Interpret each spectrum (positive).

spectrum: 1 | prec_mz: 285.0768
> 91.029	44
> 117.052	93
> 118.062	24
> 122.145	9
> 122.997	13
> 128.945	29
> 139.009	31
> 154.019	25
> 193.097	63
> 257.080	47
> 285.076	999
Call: Ion formula probably C16H14ClN2O+. A better scan would help confirm this. Observed at 500 s.

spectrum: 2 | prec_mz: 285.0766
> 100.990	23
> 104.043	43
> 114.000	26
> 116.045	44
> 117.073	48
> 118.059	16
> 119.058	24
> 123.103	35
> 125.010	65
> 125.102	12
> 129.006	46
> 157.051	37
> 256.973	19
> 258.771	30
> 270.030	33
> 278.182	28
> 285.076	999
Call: Ion formula probably C16H14ClN2O+. A better scan would help confirm this. Observed at 464 s.

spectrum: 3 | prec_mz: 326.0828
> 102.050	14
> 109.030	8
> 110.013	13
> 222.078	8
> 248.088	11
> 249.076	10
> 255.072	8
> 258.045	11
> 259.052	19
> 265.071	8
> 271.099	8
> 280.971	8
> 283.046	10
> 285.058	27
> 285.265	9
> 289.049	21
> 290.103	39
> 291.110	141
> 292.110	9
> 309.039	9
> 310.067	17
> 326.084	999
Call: The ion is C18H14ClFN3+. Observed at 447 s.

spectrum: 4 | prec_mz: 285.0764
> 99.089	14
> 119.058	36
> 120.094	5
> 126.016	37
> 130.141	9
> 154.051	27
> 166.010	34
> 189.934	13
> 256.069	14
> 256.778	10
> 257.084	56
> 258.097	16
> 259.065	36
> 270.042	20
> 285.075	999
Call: Ion formula probably C16H14ClN2O+. A better scan would help confirm this. Observed at 467 s.

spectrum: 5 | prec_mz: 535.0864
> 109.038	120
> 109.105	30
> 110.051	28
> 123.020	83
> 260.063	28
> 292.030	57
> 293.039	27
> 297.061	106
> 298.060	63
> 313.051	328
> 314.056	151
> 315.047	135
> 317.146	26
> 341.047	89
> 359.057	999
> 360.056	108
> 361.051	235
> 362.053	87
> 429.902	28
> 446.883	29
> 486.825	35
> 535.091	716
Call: Ion formula probably C24H21ClFN2O9+. Confidence 0.69. Observed at 456 s.
Peak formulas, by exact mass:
- 535.091 = precursor
- 360.056 = C22H12ClFNO+
- 109.038 = C5H5N2O+

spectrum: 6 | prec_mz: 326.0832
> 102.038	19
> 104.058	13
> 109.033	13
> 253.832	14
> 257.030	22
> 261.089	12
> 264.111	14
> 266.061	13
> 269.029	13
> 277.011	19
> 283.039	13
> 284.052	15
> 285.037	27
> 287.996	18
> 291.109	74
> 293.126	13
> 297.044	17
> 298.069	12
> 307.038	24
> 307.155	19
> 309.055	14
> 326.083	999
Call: Ion formula probably C18H14ClFN3+. Observed at 458 s.

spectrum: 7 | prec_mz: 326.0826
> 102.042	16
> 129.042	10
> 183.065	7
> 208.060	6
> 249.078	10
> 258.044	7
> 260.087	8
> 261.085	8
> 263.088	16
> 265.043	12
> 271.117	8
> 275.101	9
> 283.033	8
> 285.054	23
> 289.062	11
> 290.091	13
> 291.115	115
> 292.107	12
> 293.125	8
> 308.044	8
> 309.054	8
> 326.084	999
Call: Tentatively Midazolam, Cc1ncc2n1-c1ccc(Cl)cc1C(c1ccccc1F)=NC2 (C18H13ClFN3, [M+H]+). Class: Benzodiazepines. Confidence 0.62. Observed at 445 s.
Possible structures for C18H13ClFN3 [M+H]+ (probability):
- Midazolam, Cc1ncc2n1-c1ccc(Cl)cc1C(c1ccccc1F)=NC2 0.62
- not listed 0.38
Peak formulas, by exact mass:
- 326.084 = precursor
- 260.087 = C18H11FN+ loss of H3ClN2
- 258.044 = C15H10ClFN+ loss of C3H4N2

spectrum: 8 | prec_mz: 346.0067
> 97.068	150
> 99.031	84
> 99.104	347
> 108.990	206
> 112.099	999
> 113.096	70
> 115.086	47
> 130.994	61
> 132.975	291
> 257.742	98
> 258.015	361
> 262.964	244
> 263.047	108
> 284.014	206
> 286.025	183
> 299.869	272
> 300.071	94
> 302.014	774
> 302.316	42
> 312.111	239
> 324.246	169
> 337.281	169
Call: Ranked ion formulas (unconfirmed): C12H13ClN3O3S2+, score 0.13. Observed at 506 s.

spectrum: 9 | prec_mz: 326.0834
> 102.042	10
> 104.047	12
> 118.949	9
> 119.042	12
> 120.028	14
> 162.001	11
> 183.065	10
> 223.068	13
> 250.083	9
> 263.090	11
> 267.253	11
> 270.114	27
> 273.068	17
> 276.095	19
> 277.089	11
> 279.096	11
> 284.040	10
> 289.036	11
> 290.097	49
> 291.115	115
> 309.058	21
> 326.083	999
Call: Tentatively Midazolam, Cc1ncc2n1-c1ccc(Cl)cc1C(c1ccccc1F)=NC2 (C18H13ClFN3, [M+H]+). Class: Benzodiazepines. Confidence 0.62. Observed at 452 s.
Possible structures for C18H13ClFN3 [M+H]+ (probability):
- Midazolam, Cc1ncc2n1-c1ccc(Cl)cc1C(c1ccccc1F)=NC2 0.62
- not listed 0.38
Peak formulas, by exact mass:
- 326.083 = precursor
- 309.058 = C18H11ClFN2+ loss of NH3
- 284.040 = C15H8ClFN3+ loss of C3H6

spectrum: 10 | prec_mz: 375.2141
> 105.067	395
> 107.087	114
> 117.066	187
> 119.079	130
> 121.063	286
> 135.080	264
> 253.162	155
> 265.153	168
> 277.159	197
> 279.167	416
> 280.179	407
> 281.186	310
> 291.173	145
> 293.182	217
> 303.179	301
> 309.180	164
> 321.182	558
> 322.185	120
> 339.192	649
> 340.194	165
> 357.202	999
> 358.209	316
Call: Tentatively methylprednisolone, CC1CC2C(C(O)CC3(C)C2CCC3(O)C(=O)CO)C2(C)C=CC(=O)C=C12 or a related isomer (C22H30O5, [M+H]+). Class: Steroids and steroid derivatives. Confidence 0.52. Observed at 522 s.
Possible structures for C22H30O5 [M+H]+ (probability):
- methylprednisolone, CC1CC2C(C(O)CC3(C)C2CCC3(O)C(=O)CO)C2(C)C=CC(=O)C=C12 0.09
- CC1=CC(=O)C=C2CCC3C(C(O)CC4(C)C3CCC4(O)C(=O)CO)C12C 0.08
- not listed 0.83
Peak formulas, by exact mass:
- 357.202 = C22H29O4+ loss of H2O
- 339.192 = C22H27O3+ loss of 2 H2O
- 321.182 = C22H25O2+ loss of 3 H2O
- 291.173 = C21H23O+ loss of CH8O4
- 281.186 = C20H25O+ loss of C2H6O4
- 277.159 = C20H21O+ loss of C2H10O4
- 135.080 = C9H11O+
- 121.063 = C8H9O+

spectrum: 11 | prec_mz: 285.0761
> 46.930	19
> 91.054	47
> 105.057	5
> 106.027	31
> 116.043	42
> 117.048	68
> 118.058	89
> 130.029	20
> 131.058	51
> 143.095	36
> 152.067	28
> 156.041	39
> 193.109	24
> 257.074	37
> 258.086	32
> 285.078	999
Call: Not annotated. Observed at 496 s.

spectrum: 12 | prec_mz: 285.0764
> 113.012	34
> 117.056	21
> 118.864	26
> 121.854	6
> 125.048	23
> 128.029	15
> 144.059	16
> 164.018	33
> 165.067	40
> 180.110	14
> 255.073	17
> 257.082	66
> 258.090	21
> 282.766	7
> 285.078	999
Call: Ion formula probably C16H14ClN2O+. A better scan would help confirm this. Observed at 502 s.

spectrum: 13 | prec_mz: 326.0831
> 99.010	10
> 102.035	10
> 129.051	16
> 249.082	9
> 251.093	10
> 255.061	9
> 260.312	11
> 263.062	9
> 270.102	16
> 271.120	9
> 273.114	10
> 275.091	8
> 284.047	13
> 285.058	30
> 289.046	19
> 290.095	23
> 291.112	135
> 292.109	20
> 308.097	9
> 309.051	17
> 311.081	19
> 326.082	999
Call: The ion is C18H14ClFN3+. Observed at 449 s.

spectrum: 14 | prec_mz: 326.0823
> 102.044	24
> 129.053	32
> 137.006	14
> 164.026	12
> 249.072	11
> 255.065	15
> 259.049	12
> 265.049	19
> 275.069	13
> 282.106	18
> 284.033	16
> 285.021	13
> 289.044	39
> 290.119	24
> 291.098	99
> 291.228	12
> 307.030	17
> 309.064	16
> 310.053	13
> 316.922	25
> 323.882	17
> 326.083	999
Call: Ion formula probably C18H14ClFN3+. A better scan would help confirm this. Observed at 456 s.

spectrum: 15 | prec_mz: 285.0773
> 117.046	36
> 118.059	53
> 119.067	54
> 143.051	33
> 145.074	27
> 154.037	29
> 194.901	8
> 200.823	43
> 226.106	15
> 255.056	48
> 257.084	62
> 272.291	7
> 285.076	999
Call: Ion C16H14ClN2O+, likely [M+H]+ of C16H13ClN2O; structure open. Observed at 512 s.

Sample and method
Organism: Homo sapiens
Acquired on: micrOTOF-Q II
Extract: acetonitrile-methanol (1:1)
Method: reverse phase C18, ESI positive, micrOTOF-Q II
Clinical group: COVID-19 (SARS-CoV-2), hospitalized
Material: blood
Data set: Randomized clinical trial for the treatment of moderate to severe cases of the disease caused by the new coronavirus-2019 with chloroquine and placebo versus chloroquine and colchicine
